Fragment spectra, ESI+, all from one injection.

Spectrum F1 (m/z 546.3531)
> 104.1071; 100.0% [C5H14NO+]
> 86.0967; 14.2% [C5H12N+]
> 487.2813; 13.5% [C23H45NaO7P+ (C3H9N lost)]
> 146.9819; 11.6% [C2H5NaO4P+]
> 546.3536; 5.6% [C26H54NNaO7P+ precursor]
> 57.9603; 3.0%
> 159.0501; 2.7%
Call: Tentatively the lipid LPC 18:0 (C26H54NO7P, [M+Na]+). Confidence 0.62. Eluted at 12.3 min.

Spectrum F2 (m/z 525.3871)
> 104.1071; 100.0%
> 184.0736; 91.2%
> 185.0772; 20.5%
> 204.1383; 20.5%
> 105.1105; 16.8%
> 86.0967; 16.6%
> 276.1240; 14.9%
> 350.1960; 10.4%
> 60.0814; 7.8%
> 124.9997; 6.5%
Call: Low-mass fragments fit 104.1071 C5H14NO+, 86.0967 C5H12N+, 60.0814 C3H10N+. Possible markers: 104.1071 (choline). Eluted at 12.5 min.

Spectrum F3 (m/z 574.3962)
> 325.2014; 100.0% [C18H29O5+]
> 427.2710; 24.0% [C23H39O7+]
> 251.1286; 18.6% [C14H19O4+]
> 353.1954; 15.5%
> 223.1331; 11.9% [C13H19O3+]
> 279.1233; 9.3% [C15H19O5+]
> 297.1343; 7.5% [C15H21O6+]
> 110.8654; 5.9%
> 104.9931; 4.8%
Call: Ion C30H56NO9+, likely [M+NH4]+ of C30H52O9; structure open. Class: Carboxylic acids and derivatives. Confidence 0.81. Eluted at 12.6 min.

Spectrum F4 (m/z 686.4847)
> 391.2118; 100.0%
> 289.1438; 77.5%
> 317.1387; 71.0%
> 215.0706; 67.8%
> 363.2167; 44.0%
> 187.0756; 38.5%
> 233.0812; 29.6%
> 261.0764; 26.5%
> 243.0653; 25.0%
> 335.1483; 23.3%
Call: Candidate ion formulas, none certain: C37H68NO10+ (84% of fragment height). Top candidate: [M+NH4]+ of C37H64O10. Under C37H68NO10+: fragments: 363.2167 C21H31O5+, 335.1483 C18H23O6+, 317.1387 C18H21O5+, 289.1438 C17H21O4+, 261.0764 C14H13O5+, 243.0653 C14H11O4+, 233.0812 C13H13O4+, 215.0706 C13H11O3+, 187.0756 C12H11O2+. Eluted at 13.2 min.

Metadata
Source given for the study: 818|Bacteroides thetaiotaomicron
MS platform: Q Exactive
Preparation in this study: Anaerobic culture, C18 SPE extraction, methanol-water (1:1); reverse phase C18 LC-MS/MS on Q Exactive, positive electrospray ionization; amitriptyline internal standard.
Treatment: Mayonnaise extract
Method: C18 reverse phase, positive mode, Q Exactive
Extract: C18 SPE, methanol-water (1:1)
Medium: PSB
Time: 72 h
Data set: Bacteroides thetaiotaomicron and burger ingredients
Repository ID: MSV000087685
